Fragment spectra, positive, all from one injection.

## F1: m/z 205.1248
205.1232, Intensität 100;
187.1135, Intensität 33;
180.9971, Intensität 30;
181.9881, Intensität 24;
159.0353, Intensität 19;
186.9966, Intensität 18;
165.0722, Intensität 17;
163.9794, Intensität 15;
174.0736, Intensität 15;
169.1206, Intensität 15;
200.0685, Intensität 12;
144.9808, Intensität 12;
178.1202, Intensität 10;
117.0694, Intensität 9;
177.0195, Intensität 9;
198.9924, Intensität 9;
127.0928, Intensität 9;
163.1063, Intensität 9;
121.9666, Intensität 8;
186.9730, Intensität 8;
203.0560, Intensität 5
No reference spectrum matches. No formula scored well. Precursor loses H2O to 187.1135. tR 3.5 min.

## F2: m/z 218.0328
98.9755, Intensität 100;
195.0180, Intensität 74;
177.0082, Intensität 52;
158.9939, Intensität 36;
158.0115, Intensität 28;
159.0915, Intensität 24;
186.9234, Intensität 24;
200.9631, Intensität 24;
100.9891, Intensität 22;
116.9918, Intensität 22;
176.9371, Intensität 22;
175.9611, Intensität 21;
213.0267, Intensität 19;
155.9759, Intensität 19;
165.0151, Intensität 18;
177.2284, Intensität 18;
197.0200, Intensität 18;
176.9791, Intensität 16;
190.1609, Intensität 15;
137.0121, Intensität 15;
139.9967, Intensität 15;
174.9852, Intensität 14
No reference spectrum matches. No formula scored well. Precursor loses C2H4O2 to 158.0115. tR 1.6 min.

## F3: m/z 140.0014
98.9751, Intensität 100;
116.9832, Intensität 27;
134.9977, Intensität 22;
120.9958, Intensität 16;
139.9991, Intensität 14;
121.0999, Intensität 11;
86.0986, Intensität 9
Reads as inorganic or metal-containing ion. (p = 0.80). tR 0.4 min.

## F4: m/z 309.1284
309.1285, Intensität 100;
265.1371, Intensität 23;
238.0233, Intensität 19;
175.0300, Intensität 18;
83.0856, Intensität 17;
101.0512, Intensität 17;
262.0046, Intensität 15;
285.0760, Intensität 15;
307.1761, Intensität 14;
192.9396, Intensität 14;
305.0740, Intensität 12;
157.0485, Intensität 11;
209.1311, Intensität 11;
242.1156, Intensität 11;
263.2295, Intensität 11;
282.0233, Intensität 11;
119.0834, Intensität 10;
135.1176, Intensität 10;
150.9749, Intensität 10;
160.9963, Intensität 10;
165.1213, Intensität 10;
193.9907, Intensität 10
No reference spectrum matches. No formula scored well. Precursor loses CO2 to 265.1371. tR 6.2 min.

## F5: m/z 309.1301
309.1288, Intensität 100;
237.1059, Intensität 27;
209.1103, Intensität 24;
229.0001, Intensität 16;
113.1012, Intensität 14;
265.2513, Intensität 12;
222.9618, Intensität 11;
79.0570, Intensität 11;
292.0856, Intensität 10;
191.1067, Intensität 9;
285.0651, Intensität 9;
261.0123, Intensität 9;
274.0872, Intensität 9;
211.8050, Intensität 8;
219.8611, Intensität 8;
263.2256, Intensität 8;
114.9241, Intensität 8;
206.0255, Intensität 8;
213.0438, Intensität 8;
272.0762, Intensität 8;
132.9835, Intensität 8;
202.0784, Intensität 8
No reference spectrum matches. No formula scored well. tR 5.9 min.

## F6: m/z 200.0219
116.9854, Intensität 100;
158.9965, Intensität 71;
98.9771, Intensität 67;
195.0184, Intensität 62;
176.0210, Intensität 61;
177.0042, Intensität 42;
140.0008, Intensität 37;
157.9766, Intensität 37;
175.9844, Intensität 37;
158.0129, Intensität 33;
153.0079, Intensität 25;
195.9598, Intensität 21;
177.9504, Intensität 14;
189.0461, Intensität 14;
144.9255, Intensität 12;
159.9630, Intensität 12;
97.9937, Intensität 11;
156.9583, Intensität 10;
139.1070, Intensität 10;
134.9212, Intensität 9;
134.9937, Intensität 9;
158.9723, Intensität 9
Likely calcium adduct ion: CaC6H10NO4+. (p = 0.97). tR 1.4 min.

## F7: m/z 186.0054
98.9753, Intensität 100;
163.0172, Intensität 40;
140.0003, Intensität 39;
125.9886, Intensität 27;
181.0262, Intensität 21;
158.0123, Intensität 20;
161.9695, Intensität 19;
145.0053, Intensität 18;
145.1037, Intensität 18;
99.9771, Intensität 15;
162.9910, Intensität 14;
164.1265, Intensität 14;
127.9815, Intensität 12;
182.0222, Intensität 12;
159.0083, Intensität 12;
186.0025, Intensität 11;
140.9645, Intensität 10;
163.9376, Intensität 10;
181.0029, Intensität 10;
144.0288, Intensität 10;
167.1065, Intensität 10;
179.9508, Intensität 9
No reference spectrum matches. No formula scored well. Precursor loses CH2O2 to 140.0003. tR 1.7 min.

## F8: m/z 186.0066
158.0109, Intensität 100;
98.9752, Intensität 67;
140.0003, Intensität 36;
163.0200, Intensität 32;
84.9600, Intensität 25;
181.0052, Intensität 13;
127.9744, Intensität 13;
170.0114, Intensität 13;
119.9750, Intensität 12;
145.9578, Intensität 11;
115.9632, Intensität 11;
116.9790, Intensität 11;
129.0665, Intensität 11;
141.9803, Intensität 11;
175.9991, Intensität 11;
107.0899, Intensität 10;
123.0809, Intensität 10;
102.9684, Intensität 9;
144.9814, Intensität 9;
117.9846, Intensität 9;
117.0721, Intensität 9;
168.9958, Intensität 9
Likely calcium adduct ion: CaC6H7N2ONa+. This scan alone may not settle the call. (p = 0.89). tR 1.1 min.

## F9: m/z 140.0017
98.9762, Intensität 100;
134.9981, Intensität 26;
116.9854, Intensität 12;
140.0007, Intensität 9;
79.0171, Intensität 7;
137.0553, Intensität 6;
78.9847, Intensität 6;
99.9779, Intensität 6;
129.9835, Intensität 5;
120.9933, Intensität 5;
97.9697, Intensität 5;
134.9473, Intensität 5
Reads as inorganic or metal-containing ion. (p = 0.80). tR 1.5 min.

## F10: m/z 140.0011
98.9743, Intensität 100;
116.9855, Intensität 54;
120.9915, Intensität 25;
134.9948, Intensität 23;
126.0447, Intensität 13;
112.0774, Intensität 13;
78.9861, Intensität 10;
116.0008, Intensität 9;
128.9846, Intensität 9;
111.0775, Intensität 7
Reads as inorganic or metal-containing ion. (p = 0.80). tR 1.0 min.

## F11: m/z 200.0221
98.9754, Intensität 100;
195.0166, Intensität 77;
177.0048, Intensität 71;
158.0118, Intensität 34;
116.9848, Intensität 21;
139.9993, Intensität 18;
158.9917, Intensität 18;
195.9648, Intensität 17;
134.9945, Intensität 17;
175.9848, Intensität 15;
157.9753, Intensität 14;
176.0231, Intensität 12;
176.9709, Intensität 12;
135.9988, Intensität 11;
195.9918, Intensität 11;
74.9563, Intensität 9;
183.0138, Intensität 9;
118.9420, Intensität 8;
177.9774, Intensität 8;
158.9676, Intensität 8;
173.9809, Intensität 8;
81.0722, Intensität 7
Likely calcium adduct ion: CaC6H10NO4+. (p = 0.97). tR 0.5 min.

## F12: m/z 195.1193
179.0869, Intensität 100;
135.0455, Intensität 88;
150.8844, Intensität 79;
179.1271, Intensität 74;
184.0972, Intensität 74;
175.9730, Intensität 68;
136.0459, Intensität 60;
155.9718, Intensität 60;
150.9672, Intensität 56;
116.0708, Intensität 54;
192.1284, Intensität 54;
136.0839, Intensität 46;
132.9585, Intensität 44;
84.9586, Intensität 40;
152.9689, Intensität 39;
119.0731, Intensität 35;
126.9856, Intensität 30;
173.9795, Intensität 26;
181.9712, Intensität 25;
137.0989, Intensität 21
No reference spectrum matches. No formula scored well. Precursor loses C3H9N to 136.0459. tR 4.3 min.

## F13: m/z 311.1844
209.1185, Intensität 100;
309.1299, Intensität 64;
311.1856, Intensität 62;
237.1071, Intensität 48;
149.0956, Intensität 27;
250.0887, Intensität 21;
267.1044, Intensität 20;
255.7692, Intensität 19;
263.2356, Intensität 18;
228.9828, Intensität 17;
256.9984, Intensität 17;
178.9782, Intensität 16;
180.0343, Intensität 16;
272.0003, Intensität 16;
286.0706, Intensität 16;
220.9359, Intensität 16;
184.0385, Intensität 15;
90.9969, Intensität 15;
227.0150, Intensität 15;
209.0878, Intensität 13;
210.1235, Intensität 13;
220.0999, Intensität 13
Best ion formula, uncertain: C17H27O5+. This spectrum alone may not be enough to confirm it. Some main peaks are unassigned, so the spectrum may be mixed. tR 5.9 min.

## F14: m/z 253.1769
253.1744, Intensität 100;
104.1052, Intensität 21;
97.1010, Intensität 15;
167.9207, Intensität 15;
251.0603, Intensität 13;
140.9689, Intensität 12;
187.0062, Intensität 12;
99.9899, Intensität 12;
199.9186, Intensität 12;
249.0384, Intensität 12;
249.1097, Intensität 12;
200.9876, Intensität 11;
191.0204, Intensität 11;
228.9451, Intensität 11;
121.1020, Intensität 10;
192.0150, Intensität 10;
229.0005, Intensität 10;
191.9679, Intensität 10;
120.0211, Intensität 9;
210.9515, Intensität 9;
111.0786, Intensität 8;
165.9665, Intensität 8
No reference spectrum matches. No formula scored well. tR 0.8 min.

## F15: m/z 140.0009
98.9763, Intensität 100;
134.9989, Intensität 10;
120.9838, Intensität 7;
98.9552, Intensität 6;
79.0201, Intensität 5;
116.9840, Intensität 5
Best ion formula, uncertain: C2H6NO4S+. This spectrum alone may not be enough to confirm it. Some main peaks are unassigned, so the spectrum may be mixed. tR 2.2 min.

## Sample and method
MS platform: maXis
Study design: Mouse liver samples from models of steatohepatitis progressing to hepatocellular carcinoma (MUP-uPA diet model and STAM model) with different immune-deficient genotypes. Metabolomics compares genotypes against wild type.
Run details: run type: blank
Data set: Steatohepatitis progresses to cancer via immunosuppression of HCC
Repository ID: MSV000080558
